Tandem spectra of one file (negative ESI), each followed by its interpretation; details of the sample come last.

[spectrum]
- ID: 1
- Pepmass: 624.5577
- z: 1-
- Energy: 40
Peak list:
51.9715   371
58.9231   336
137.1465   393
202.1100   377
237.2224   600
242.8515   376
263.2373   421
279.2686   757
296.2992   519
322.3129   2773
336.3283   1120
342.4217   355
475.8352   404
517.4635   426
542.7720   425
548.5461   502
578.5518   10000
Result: Mass differences fit CH2O2 to 578.5518. Formula candidates: C38H74NO5- 0.89. If C38H74NO5-: assigned ions: 578.5518 C37H72NO3-, 279.2686 C19H35O-, 263.2373 C18H31O-, 237.2224 C16H29O-. Observed at 797 s.

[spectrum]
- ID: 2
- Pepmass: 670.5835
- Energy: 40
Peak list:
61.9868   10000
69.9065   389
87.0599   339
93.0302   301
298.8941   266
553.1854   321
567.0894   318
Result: Likely inorganic or metal-containing ion. Estimated probability 0.65. Observed at 840 s.

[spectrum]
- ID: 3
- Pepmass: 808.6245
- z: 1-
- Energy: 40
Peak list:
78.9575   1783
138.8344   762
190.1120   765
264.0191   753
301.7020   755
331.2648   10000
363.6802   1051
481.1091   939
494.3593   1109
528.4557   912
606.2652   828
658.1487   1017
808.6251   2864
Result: Likely formula C47H88NO7P ([M-H]-, ion C47H87NO7P-). Estimated probability 0.88. Observed at 841 s.
Peak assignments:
- 331.2648 C22H35O2-
- 528.4557 C31H63NO3P-
- 808.6251 precursor

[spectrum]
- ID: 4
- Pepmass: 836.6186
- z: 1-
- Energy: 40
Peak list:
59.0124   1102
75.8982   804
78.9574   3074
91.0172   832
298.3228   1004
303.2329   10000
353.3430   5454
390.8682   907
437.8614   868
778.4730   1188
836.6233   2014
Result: Likely formula C48H88NO8P ([M-H]-, ion C48H87NO8P-). Class: Glycerophospholipids. Estimated probability 0.90. Observed at 844 s.
Peak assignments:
- 303.2329 C20H31O2-
- 353.3430 C23H45O2-
- 836.6233 precursor

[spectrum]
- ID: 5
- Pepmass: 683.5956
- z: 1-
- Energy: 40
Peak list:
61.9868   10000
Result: Tentative composition C40H79N2O6-. Another ion of the same compound would help confirm this. Some main peaks are unassigned, so the spectrum may be mixed. Observed at 855 s.

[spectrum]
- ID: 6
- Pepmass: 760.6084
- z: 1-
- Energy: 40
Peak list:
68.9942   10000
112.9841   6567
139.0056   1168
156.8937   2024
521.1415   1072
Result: Tentative composition C44H83NNaO7-. Another ion of the same compound would help confirm this. Some main peaks are unassigned, so the spectrum may be mixed. Observed at 856 s.

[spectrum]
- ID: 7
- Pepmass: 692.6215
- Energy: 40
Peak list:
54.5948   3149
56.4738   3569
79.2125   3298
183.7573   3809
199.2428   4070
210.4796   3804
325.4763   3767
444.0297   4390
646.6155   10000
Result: Ion formula C43H82NO5-; adduct and structure open. Some main peaks are unassigned, so the spectrum may be mixed. Observed at 868 s.

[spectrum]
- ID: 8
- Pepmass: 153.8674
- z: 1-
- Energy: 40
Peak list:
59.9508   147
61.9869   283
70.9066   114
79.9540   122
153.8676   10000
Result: Likely inorganic or metal-containing ion. Estimated probability 0.65. Observed at 981 s.

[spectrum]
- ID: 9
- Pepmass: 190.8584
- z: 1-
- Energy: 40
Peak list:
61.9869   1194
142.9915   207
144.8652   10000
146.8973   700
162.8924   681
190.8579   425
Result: Likely inorganic or metal-containing ion. Estimated probability 0.80. Observed at 1117 s.

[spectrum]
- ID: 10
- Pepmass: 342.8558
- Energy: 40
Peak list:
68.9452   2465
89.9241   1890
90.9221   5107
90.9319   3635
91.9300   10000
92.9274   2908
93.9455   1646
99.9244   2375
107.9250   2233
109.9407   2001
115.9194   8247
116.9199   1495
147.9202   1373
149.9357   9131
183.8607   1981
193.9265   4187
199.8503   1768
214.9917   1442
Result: Likely inorganic or metal-containing ion. Estimated probability 0.80. Observed at 1152 s.

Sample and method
Organism or sample type: Mus musculus
Mass spectrometer: Thermo Q Exactive Plus Orbitrap
Study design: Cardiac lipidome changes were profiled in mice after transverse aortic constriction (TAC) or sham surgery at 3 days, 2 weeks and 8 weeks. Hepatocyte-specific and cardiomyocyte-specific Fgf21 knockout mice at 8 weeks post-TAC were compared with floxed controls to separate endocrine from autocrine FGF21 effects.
Method: negative ion mode, reversed phase C18
Material: heart
Treatment: sham surgery (control)
Time: 2 weeks post-surgery
Genotype: Fgf21 floxed control (wild type)
Title: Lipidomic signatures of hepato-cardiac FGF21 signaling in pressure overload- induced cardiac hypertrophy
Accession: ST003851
